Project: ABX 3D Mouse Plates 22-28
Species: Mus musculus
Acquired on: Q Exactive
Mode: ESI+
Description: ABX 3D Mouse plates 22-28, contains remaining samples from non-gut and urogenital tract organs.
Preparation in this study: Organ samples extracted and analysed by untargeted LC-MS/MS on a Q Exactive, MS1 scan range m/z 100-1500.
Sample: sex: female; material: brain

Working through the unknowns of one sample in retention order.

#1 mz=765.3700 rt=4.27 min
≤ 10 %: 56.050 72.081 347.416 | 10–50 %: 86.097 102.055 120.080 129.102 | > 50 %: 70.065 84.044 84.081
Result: Fragments with one fitting formula: 129.102 C6H13N2O+, 120.080 C8H10N+, 102.055 C4H8NO2+, 86.097 C5H12N+, 84.081 C5H10N+, 84.044 C4H6NO+, 72.081 C4H10N+, 70.065 C4H8N+, 56.050 C3H6N+. Often a marker: 120.080 (phenylalanine immonium), 86.097 (leucine or isoleucine immonium), 84.081 (lysine or pipecolate immonium); isomers are possible.

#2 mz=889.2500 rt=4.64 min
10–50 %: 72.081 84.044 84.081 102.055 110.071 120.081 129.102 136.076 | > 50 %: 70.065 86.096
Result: Fragments with one fitting formula: 136.076 C8H10NO+, 129.102 C6H13N2O+, 120.081 C8H10N+, 110.071 C5H8N3+, 102.055 C4H8NO2+, 86.096 C5H12N+, 84.081 C5H10N+, 84.044 C4H6NO+, 72.081 C4H10N+, 70.065 C4H8N+. Often a marker: 136.076 (tyrosine immonium), 120.081 (phenylalanine immonium), 110.071 (histidine immonium); isomers are possible.

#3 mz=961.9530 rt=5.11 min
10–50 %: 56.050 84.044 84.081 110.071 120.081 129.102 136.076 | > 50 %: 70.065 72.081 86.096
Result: Fragments with one fitting formula: 136.076 C8H10NO+, 129.102 C6H13N2O+, 120.081 C8H10N+, 110.071 C5H8N3+, 86.096 C5H12N+, 84.081 C5H10N+, 84.044 C4H6NO+, 72.081 C4H10N+, 70.065 C4H8N+, 56.050 C3H6N+. Often a marker: 136.076 (tyrosine immonium), 120.081 (phenylalanine immonium), 110.071 (histidine immonium); isomers are possible.

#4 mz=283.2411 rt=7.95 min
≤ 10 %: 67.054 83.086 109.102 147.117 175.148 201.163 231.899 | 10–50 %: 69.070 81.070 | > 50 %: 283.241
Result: Best ion formula, uncertain: C21H31+. This scan alone may not settle the call. Estimated probability 0.80.
Peak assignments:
  283.241 = precursor
  201.163 = C15H21+
  175.148 = C13H19+
  147.117 = C11H15+
  109.102 = C8H13+
  83.086 = C6H11+
  81.070 = C6H9+
  69.070 = C5H9+
  67.054 = C5H7+
